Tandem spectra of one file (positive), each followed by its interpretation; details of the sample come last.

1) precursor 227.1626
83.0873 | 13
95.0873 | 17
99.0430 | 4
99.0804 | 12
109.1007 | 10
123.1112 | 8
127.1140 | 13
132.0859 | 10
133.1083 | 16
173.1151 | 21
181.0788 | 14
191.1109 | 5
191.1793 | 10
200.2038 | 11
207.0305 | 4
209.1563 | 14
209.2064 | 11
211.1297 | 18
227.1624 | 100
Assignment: No formula scored well. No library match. Elutes at 5.9 min.

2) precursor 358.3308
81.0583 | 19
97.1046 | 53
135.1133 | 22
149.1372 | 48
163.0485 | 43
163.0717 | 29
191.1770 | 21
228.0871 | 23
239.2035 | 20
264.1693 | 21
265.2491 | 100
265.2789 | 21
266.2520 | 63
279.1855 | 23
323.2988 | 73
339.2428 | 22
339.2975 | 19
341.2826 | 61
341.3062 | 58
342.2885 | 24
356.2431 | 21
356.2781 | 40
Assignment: Best ion formula, uncertain: C21H44NO3+. Much of the strong signal is not assigned to this ion. Elutes at 8.0 min.

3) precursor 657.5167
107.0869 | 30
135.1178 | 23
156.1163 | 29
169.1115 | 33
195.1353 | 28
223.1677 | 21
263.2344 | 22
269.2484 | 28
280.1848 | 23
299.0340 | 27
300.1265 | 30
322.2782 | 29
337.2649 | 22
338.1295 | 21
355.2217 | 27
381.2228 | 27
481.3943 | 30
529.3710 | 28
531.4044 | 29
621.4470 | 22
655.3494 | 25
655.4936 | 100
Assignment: Low-mass fragments fit 135.1178 C10H15+, 107.0869 C8H11+. No formula scored well. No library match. Elutes at 9.5 min.

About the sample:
Source: Homo sapiens
Acquired on: maXis
Study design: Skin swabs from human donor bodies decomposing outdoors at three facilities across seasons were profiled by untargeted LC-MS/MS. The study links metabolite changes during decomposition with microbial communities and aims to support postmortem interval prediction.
Treatment: decomposition of donor body outdoors
Extract: 80% methanol
Method: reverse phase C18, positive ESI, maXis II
Clinical group: deceased
Material: skin swab
Title: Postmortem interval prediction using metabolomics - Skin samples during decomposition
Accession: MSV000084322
